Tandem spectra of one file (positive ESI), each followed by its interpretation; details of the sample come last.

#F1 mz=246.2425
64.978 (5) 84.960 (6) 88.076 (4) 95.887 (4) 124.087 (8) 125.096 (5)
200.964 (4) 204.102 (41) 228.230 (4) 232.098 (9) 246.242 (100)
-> Ion formula C14H32NO2+; adduct and structure open. This scan alone may not settle the call. Eluted at 4.9 min.

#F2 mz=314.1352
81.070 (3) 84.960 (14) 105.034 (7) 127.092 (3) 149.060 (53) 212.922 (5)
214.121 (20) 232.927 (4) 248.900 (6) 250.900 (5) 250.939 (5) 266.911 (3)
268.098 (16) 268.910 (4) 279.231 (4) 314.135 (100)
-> Best ion formula, uncertain: C16H21NNaO4+. Another ion of the same compound would help confirm this. Estimated probability 0.72. Eluted at 5.0 min.
Assigned peaks: 81.070 C6H9+ | 105.034 C7H5O+ | 149.060 C9H9O2+ | 214.121 C12H17NNaO+ | 314.135 precursor

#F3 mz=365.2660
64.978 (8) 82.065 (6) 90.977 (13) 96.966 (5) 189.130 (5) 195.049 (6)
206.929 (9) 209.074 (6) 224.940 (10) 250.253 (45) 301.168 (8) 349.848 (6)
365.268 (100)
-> Best ion formula, uncertain: C20H38NaO4+. Another ion of the same compound would help confirm this. Eluted at 5.3 min.

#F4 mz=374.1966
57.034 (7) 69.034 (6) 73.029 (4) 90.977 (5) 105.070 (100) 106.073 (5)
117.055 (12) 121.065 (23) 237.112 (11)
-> C21H28NO5+; most likely C21H24O5 as [M+NH4]+. No structure assigned. Estimated probability 0.84. Eluted at 5.4 min.
Assigned peaks: 57.034 C3H5O+ | 69.034 C4H5O+ | 105.070 C8H9+ | 117.055 C5H9O3+ | 121.065 C8H9O+ | 237.112 C13H17O4+

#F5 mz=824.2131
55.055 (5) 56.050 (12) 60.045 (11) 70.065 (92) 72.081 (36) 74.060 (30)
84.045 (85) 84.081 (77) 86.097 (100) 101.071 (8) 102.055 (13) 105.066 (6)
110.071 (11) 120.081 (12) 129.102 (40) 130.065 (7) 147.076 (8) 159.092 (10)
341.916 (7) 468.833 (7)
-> Fragments with one fitting formula: 159.092 C10H11N2+, 130.065 C9H8N+, 120.081 C8H10N+, 110.071 C5H8N3+, 105.066 C3H9N2O2+, 102.055 C4H8NO2+, 101.071 C4H9N2O+, 86.097 C5H12N+, 84.081 C5H10N+, 84.045 C4H6NO+, 74.060 C3H8NO+, 72.081 C4H10N+, 70.065 C4H8N+, 56.050 C3H6N+, 55.055 C4H7+. Commonly read as 86.097 (leucine or isoleucine immonium), 84.081 (lysine or pipecolate immonium), 84.045 (glutamate or glutamine fragment), though other structures fit. No confident formula. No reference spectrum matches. Eluted at 5.3 min.

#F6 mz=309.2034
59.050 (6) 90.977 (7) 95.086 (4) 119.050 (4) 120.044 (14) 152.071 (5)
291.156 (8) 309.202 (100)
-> Best ion formula, uncertain: C16H30NaO4+. This scan alone may not settle the call. Eluted at 4.8 min.

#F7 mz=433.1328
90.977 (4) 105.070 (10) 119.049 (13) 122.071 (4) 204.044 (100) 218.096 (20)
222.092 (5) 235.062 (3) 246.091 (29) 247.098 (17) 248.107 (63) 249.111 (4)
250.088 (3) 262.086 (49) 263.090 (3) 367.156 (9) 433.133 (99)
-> Tentative formulas, best first: C23H21N4O3S+ 0.58. Assuming C23H21N4O3S+: fragment formulas: 367.156 C23H19N4O+, 262.086 C17H12NO2+, 247.098 C15H11N4+, 122.071 C6H8N3+, 119.049 C8H7O+, 105.070 C8H9+. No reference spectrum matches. Eluted at 5.4 min.

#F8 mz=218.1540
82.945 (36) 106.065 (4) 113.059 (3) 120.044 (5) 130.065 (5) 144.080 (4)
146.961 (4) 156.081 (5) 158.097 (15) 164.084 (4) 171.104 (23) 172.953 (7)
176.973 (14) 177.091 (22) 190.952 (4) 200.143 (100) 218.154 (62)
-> C14H20NO+; most likely C14H19NO as [M+H]+. No structure assigned. Estimated probability 0.79. Eluted at 5.4 min.
Assigned peaks: 106.065 C7H8N+ | 120.044 C7H6NO+ loss of C7H14 | 130.065 C9H8N+ loss of C5H12O | 144.080 C10H10N+ loss of C4H10O | 156.081 C11H10N+ loss of C3H10O | 158.097 C11H12N+ loss of C3H8O | 171.104 C12H13N+• | 200.143 C14H18N+ loss of H2O | 218.154 precursor
